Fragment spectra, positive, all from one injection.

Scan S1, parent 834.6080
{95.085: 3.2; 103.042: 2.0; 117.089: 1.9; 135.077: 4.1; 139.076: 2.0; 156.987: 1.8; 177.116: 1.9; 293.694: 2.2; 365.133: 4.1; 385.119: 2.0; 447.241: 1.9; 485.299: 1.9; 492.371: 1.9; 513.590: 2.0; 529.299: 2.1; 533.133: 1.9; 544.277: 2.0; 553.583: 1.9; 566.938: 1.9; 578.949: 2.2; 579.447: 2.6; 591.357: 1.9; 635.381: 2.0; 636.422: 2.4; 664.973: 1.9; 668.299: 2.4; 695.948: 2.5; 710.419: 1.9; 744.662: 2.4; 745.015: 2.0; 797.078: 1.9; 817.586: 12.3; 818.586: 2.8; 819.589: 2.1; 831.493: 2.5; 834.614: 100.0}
Ion formula probably C41H88NO15+. A better scan would help confirm this. Retention 6.7 min.

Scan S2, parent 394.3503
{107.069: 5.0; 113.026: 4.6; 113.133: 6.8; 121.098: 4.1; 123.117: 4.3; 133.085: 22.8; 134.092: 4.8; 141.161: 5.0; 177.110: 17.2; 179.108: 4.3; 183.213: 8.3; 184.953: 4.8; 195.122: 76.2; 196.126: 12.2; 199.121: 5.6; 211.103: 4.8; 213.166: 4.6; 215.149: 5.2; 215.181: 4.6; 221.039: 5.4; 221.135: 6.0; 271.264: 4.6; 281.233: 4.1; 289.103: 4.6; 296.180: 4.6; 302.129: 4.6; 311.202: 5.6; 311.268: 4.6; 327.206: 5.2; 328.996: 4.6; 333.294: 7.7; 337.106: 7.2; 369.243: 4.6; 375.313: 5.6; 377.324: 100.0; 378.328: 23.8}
Ion formula probably C21H48NO5+. Class: Organooxygen compounds. Retention 6.7 min.
Structure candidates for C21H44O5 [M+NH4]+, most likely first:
0.11 2-[2-[2-(2-tridecoxyethoxy)ethoxy]ethoxy]ethanol, CCCCCCCCCCCCCOCCOCCOCCOCCO
0.89 something else
Assigned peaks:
107.069 C4H11O3+
113.133 C8H17+
123.117 C9H15+
195.122 C8H19O5+ (loss of C13H29N)
377.324 C21H45O5+ (loss of NH3)

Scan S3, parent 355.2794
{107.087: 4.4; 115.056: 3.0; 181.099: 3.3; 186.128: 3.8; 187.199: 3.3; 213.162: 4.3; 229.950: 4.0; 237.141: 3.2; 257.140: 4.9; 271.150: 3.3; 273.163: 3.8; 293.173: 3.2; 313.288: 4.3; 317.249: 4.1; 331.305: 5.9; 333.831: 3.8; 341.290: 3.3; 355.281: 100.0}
Ion formula probably C19H40NaO4+. This ion alone may not settle the call. Retention 6.7 min.

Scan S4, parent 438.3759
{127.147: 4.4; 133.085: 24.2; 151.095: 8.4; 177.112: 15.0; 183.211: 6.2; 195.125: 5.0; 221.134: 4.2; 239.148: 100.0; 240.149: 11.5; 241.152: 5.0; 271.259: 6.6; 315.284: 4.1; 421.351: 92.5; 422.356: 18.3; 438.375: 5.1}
Ion formula probably C23H52NO6+. Retention 6.7 min.
Structure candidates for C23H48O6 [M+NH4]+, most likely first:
0.22 2-[2-[2-[2-(2-tridecoxyethoxy)ethoxy]ethoxy]ethoxy]ethanol, CCCCCCCCCCCCCOCCOCCOCCOCCOCCO
0.78 something else
Assigned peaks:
127.147 C9H19+
151.095 C6H15O4+
183.211 C13H27+
239.148 C10H23O6+ (loss of C13H29N)
421.351 C23H49O6+ (loss of NH3)
438.375 C23H52NO6+ precursor

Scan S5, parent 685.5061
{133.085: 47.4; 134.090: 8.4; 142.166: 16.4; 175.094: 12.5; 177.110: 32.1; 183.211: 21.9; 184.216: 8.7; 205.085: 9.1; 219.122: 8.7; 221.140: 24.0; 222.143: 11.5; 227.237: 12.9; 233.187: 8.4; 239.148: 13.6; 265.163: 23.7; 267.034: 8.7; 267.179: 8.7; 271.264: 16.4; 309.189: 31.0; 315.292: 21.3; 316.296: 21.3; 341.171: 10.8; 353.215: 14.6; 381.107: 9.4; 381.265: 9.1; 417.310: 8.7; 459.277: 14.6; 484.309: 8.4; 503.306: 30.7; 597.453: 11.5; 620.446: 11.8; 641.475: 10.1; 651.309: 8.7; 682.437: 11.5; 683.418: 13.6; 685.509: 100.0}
Ion formula probably C35H73O12+. This ion alone may not settle the call. Retention 6.7 min.
Assigned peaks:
133.085 C6H13O3+
175.094 C8H15O4+
177.110 C8H17O4+
183.211 C13H27+
205.085 C12H13O3+
219.122 C10H19O5+
227.237 C15H31O+
233.187 C16H25O+
239.148 C10H23O6+
265.163 C12H25O6+
267.179 C12H27O6+
271.264 C17H35O2+
309.189 C14H29O7+
353.215 C16H33O8+
459.277 C20H43O11+
503.306 C22H47O12+ (loss of C13H26)
597.453 C31H65O10+ (loss of C4H8O2)
641.475 C33H69O11+ (loss of C2H4O)
685.509 C35H73O12+ precursor

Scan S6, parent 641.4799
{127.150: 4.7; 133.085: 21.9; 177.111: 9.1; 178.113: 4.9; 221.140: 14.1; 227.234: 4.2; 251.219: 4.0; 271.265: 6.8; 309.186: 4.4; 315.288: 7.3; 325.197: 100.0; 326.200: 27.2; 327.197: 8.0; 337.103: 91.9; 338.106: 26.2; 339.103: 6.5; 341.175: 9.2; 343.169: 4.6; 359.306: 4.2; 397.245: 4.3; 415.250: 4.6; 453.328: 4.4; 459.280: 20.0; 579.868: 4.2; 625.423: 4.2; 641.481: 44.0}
Ion formula probably C33H69O11+. A better scan would help confirm this. Retention 6.7 min.

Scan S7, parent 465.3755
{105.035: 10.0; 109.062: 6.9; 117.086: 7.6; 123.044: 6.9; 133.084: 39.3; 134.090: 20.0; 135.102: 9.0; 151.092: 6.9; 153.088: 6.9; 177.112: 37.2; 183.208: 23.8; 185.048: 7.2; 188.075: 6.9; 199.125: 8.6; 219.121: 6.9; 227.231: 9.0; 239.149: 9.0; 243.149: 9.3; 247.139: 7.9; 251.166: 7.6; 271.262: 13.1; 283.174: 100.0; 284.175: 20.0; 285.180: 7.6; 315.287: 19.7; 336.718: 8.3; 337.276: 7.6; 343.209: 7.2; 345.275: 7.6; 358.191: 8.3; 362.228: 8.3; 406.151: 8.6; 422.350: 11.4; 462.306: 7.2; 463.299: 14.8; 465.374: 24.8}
Ion formula probably C25H53O7+. A better scan would help confirm this. Retention 6.8 min.
Structure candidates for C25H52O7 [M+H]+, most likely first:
0.26 CCCCCCCCCCCCCOCCOCCOCCOCCOCCOCCO
0.07 CCCCCCCCC(CCCC)OCCOCCOCCOCCOCCOCCO
0.06 CCCCCCCC(CCCCC)OCCOCCOCCOCCOCCOCCO
0.04 CCCCCCC(CCCCC)COCCOCCOCCOCCOCCOCCO
0.03 CC(C)CCCCCCCCCCOCCOCCOCCOCCOCCOCCO
0.54 something else
Assigned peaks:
109.062 C7H9O+
123.044 C7H7O2+
135.102 C6H15O3+
183.208 C13H27+
219.121 C10H19O5+
239.149 C10H23O6+
251.166 C15H23O3+
271.262 C17H35O2+ (loss of C8H18O5)
283.174 C12H27O7+ (loss of C13H26)
315.287 C19H39O3+ (loss of C6H14O4)
465.374 C25H53O7+ precursor

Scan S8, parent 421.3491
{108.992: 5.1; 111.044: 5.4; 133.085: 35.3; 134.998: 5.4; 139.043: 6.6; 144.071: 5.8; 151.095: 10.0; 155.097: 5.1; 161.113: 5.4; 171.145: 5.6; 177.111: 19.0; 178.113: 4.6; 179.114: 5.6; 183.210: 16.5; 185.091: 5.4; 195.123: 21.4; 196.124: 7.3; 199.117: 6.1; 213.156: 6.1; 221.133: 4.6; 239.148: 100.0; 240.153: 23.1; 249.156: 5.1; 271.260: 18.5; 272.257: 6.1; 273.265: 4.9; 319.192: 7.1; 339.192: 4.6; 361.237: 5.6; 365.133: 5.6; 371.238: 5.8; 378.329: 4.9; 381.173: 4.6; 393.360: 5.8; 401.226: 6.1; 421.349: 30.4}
Ion C23H49O6+, likely [M+H]+ of C23H48O6; structure open. Retention 6.8 min.
Structure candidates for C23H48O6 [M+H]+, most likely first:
0.20 2-[2-[2-[2-(2-tridecoxyethoxy)ethoxy]ethoxy]ethoxy]ethanol, CCCCCCCCCCCCCOCCOCCOCCOCCOCCO
0.06 CC(C)CCCCCCCCCCOCCOCCOCCOCCOCCO
0.74 something else
Assigned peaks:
111.044 C6H7O2+
151.095 C6H15O4+
183.210 C13H27+
195.123 C8H19O5+
239.148 C10H23O6+ (loss of C13H26)
271.260 C17H35O2+ (loss of C6H14O4)
421.349 C23H49O6+ precursor

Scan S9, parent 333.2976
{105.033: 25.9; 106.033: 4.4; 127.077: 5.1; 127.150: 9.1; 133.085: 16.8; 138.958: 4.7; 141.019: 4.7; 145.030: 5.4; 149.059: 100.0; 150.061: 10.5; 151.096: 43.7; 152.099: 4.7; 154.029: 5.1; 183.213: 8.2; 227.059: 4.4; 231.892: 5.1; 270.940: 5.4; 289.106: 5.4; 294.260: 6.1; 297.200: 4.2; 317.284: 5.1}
Ion C19H41O4+, likely [M+H]+ of C19H40O4; structure open. Retention 6.8 min.

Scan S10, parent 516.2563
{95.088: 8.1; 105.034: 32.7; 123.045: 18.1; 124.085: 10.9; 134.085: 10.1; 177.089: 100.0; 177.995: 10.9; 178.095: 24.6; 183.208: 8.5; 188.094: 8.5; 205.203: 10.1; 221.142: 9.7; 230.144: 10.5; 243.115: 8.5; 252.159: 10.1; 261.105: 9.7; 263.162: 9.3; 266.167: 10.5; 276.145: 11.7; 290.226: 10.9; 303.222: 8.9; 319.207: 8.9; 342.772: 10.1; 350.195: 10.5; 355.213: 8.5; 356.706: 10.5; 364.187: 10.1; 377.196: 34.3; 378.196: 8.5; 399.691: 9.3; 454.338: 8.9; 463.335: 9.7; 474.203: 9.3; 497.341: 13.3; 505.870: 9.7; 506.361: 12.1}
Ion C28H38NO8+, likely [M+NH4]+ of C28H34O8; structure open. A better scan would help confirm this. Retention 6.8 min.
Assigned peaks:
105.034 C7H5O+
123.045 C7H7O2+
177.089 C11H13O2+
177.995 C4H4NO7+
183.208 C13H27+
243.115 C19H15+
252.159 C14H22NO3+
263.162 C16H23O3+
276.145 C12H22NO6+
350.195 C19H28NO5+ (loss of C9H10O3)
364.187 C23H26NO3+ (loss of C5H12O5)
377.196 C21H29O6+ (loss of C7H9NO2)

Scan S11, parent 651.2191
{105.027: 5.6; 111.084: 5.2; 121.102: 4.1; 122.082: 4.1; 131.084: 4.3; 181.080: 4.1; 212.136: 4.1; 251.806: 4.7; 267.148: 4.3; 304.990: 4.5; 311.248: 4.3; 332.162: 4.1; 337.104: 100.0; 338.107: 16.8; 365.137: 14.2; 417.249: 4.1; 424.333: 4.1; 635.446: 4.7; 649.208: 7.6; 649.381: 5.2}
Ion formula C36H36NaO10+; adduct and structure open. A better scan would help confirm this. Retention 6.9 min.
Assigned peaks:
121.102 C9H13+

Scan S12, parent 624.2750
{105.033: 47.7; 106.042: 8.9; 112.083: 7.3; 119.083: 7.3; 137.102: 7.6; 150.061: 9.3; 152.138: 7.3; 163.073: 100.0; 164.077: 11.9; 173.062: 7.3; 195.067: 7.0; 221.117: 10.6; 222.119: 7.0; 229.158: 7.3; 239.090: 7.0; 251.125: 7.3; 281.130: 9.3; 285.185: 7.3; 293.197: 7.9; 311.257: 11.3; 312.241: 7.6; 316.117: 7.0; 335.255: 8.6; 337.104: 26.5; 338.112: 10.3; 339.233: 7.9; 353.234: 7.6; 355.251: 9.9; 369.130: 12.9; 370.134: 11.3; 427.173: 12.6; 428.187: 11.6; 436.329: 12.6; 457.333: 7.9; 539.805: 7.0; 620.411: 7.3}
Ion C34H42NO10+, likely [M+NH4]+ of C34H38O10; structure open. Class: Benzene and substituted derivatives. A better scan would help confirm this. Retention 6.9 min.
Assigned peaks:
105.033 C7H5O+
163.073 C10H11O2+
221.117 C13H17O3+
229.158 C16H21O+
239.090 C12H15O5+
251.125 C14H19O4+
281.130 C22H17+
285.185 C19H25O2+
316.117 C17H18NO5+
335.255 C21H35O3+
337.104 C20H17O5+
369.130 C21H21O6+
427.173 C24H27O7+ (loss of C10H15NO3)

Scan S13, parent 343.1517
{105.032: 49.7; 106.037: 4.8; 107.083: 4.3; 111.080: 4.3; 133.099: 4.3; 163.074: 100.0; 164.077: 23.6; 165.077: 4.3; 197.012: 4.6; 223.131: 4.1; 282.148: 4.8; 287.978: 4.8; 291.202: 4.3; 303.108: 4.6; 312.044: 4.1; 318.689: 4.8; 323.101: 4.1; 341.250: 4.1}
[M+H]+ of C20H22O5; probably Di(propylene glycol) dibenzoate, CC(COCC(C)OC(=O)c1ccccc1)OC(=O)c1ccccc1 or a near isomer. Class: Benzene and substituted derivatives. Retention 6.9 min.
Structure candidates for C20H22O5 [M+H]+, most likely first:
0.31 Di(propylene glycol) dibenzoate, CC(COCC(C)OC(=O)c1ccccc1)OC(=O)c1ccccc1
0.11 2-(2-benzoyloxypropoxy)propyl benzoate, CC(COC(=O)c1ccccc1)OCC(C)OC(=O)c1ccccc1
0.10 3-(3-benzoyloxypropoxy)propyl benzoate, O=C(OCCCOCCCOC(=O)c1ccccc1)c1ccccc1
0.09 2-(1-benzoyloxypropan-2-yloxy)propyl benzoate, CC(COC(=O)c1ccccc1)OC(C)COC(=O)c1ccccc1
0.39 something else
Assigned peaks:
105.032 C7H5O+
111.080 C7H11O+
133.099 C10H13+
163.074 C10H11O2+ (loss of C10H12O3)
223.131 C13H19O3+ (loss of C7H4O2)

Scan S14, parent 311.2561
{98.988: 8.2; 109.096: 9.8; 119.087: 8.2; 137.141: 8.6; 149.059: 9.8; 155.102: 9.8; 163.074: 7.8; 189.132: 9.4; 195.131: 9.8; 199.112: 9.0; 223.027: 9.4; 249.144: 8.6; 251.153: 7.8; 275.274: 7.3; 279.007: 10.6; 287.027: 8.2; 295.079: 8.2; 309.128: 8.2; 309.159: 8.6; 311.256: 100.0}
Ion formula probably C19H35O3+. A better scan would help confirm this. Retention 6.9 min.

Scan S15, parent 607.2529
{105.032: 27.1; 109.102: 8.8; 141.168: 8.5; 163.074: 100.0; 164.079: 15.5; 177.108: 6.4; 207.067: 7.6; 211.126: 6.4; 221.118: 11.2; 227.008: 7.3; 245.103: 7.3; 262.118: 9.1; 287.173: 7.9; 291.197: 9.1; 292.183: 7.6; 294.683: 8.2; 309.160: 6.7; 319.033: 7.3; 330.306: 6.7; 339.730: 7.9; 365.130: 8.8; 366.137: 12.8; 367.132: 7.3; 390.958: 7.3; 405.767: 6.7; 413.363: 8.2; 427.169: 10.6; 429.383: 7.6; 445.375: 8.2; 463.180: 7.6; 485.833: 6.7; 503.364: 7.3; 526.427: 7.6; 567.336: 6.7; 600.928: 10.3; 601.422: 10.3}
Ion formula probably C34H39O10+. This ion alone may not settle the call. Retention 7.0 min.
Assigned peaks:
105.032 C7H5O+
109.102 C8H13+
163.074 C10H11O2+
221.118 C13H17O3+
245.103 C11H17O6+
291.197 C18H27O3+
309.160 C24H21+
367.132 C25H19O3+

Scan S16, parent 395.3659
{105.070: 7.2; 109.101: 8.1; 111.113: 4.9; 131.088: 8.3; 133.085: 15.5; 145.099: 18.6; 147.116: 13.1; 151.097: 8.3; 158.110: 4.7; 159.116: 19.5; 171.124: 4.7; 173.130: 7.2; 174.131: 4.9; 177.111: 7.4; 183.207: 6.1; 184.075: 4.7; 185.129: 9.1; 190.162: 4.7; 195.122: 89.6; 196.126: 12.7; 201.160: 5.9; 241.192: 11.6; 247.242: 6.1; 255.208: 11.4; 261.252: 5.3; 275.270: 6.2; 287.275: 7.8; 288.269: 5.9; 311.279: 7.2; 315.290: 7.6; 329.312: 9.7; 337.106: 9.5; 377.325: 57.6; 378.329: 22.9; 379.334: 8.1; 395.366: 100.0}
Ion formula probably C29H47+. A better scan would help confirm this. Retention 7.0 min.

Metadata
Species: Homo sapiens
MS platform: maXis
Run details: material: skin swab
Project: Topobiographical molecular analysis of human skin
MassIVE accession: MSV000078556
